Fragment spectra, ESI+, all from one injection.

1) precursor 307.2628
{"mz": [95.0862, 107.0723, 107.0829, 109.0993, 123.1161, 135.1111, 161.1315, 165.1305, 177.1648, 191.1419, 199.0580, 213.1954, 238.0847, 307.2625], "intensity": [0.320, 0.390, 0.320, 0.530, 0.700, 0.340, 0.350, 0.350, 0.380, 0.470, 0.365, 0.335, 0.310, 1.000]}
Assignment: Tentatively the lipid FA 18:3 ethyl ester (C20H34O2, [M+H]+). Much of the strong signal is not assigned to this ion. RT = 7.3 min

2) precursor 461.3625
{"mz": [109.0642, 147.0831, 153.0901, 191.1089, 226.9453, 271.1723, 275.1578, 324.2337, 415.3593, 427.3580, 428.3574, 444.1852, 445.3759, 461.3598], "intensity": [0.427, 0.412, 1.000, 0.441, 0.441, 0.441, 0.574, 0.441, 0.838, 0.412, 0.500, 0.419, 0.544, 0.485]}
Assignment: Best ion formula, uncertain: C29H49O4+. Much of the strong signal is not assigned to this ion. RT = 7.4 min

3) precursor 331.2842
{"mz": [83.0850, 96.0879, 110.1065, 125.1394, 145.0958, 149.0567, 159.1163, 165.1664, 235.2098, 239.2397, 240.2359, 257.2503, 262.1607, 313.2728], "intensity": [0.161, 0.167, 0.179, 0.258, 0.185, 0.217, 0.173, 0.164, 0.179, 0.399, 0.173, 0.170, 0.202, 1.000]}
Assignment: Tentatively the lipid MG 16:0 (C19H38O4, [M+H]+). Much of the strong signal is not assigned to this ion. RT = 7.4 min

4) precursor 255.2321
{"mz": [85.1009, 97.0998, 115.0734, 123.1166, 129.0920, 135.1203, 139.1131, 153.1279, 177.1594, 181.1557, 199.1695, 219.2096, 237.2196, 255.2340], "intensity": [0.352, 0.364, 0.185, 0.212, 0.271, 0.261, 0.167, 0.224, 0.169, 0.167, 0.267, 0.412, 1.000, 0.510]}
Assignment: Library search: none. No confident formula. Losses from the precursor: 2 H2O to 219.2096, C4H8 to 199.1695. Small ions: 153.1279 C10H17O+, 123.1166 C9H15+, 85.1009 C6H13+. RT = 7.4 min

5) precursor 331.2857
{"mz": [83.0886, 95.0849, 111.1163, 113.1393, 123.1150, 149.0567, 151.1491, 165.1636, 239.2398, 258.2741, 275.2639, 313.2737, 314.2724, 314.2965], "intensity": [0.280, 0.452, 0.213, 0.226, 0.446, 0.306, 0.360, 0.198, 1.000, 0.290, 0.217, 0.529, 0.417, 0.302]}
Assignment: Ion formula C19H39O4+; adduct and structure open. Much of the strong signal is not assigned to this ion. RT = 7.4 min

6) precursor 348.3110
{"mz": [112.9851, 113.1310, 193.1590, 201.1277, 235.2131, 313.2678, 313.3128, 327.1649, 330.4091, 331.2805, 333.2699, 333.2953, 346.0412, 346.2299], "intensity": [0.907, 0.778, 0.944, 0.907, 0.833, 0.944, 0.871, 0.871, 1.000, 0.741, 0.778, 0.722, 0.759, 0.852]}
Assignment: Ion formula C19H42NO4+; adduct and structure open. A better scan would help confirm this. Much of the strong signal is not assigned to this ion. RT = 7.5 min

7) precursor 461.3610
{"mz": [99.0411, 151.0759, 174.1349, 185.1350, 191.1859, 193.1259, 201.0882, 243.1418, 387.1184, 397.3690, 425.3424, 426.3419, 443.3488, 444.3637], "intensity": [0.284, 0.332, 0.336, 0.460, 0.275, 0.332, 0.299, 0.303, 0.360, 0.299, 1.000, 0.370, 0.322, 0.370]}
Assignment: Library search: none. No confident formula. Losses from the precursor: H2O to 443.3488. Small ions: 174.1349 C6H16N5O+, 151.0759 C9H11O2+. RT = 7.5 min

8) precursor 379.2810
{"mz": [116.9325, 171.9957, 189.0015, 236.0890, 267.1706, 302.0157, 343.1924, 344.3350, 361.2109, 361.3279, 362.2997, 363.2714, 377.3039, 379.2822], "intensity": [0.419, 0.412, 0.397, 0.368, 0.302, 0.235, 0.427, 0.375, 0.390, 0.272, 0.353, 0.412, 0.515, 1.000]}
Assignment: Ion formula C21H40NaO4+; adduct and structure open. Another ion of the same compound would help confirm this. Much of the strong signal is not assigned to this ion. RT = 7.5 min

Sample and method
Sample origin: Homo sapiens
MS platform: maXis
This injection: clinical group: psoriasis; extract: ethanol-water (1:1); material: skin swab; method: C18 reverse phase, ESI positive, maXis
Title: Metabolites of psoriasis vs healthy skin Pilot study
Repository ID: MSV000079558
